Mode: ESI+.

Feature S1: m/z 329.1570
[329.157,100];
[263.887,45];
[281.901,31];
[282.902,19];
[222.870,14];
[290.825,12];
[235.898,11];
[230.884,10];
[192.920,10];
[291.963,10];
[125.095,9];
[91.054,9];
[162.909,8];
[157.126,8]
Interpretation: No formula scored well. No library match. tR 812 s.

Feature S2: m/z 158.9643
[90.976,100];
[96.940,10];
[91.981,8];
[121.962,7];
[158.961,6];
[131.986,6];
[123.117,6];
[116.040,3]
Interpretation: Reads as salt cluster ion (C2H2O4Na3+). This scan alone may not settle the call. Estimated probability 0.95. tR 847 s.

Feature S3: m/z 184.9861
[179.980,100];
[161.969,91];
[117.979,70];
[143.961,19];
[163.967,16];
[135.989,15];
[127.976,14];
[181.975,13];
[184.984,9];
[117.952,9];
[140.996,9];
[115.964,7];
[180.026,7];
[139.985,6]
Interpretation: Reads as inorganic or metal-containing ion. Estimated probability 0.80. tR 815 s.

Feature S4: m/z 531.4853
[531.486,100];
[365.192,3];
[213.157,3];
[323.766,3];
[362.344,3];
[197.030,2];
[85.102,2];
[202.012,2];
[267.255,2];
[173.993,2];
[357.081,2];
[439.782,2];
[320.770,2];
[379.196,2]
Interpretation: The ion is C32H64N2NaO2+. Another ion of the same compound would help confirm this. tR 798 s.

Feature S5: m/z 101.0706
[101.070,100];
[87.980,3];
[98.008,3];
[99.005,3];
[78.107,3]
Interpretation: Best ion formula, uncertain: C4H9N2O+. This scan alone may not settle the call. tR 826 s.

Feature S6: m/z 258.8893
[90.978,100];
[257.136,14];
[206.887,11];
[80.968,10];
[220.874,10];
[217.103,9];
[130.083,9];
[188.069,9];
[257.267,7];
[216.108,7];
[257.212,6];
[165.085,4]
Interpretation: Reads as inorganic or metal-containing ion. This scan alone may not settle the call. Estimated probability 0.77. tR 847 s.

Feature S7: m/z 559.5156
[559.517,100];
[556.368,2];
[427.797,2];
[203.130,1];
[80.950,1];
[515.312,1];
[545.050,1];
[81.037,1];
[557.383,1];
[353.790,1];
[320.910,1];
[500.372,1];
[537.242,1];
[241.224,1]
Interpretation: Best ion formula, uncertain: C34H68N2NaO2+. Another ion of the same compound would help confirm this. tR 850 s.

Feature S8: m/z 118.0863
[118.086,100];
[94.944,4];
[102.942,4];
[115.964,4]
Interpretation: Best ion formula, uncertain: C5H12NO2+. tR 820 s.

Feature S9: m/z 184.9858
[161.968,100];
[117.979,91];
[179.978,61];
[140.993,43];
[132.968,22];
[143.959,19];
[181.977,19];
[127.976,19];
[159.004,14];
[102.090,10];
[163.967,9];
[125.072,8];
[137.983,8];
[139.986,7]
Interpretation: Reads as inorganic or metal-containing ion. Estimated probability 0.80. tR 848 s.

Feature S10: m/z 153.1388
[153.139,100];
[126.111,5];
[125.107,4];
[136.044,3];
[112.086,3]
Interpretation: Precursor loses C2H4 to 125.107. Best ion formula, uncertain: C9H17N2+. tR 851 s.

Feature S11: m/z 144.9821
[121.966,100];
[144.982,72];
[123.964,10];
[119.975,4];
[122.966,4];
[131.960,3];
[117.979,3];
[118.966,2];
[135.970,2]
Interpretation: Reads as inorganic or metal-containing ion. Estimated probability 0.80. tR 822 s.

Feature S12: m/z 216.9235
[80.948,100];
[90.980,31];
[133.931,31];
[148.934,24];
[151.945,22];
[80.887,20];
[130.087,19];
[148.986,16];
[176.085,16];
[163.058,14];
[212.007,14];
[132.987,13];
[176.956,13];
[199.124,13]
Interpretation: Best ion formula, uncertain: C5H4Cl3O3+. This scan alone may not settle the call. tR 829 s.

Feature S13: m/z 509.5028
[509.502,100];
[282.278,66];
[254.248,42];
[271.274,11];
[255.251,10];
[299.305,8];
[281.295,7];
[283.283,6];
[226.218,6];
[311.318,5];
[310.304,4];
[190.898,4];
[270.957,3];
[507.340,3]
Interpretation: Fragments: 282.278 C18H36NO+, 271.274 C16H35N2O+, 254.248 C16H32NO+. Ion C32H65N2O2+, likely [M+H]+ of C32H64N2O2; structure open. Estimated probability 0.90. tR 797 s.
Candidates for C32H64N2O2 [M+H]+, with the chance of each: 0.50 N-[2-(tetradecanoylamino)ethyl]hexadecanamide, CCCCCCCCCCCCCCCC(=O)NCCNC(=O)CCCCCCCCCCCCC | 0.50 something else

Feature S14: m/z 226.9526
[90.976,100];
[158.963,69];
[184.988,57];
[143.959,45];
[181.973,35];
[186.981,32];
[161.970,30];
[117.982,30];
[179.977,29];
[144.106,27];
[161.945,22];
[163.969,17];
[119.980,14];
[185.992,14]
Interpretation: Reads as inorganic or metal-containing ion. Estimated probability 0.80. tR 838 s.

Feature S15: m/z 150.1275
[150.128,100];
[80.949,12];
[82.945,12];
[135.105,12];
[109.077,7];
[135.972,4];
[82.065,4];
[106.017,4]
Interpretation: Precursor loses C5H8 to 82.065. Best ion formula, uncertain: C10H16N+. This scan alone may not settle the call. tR 822 s.

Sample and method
Acquired on: maXis
Run details: run type: blank
Title: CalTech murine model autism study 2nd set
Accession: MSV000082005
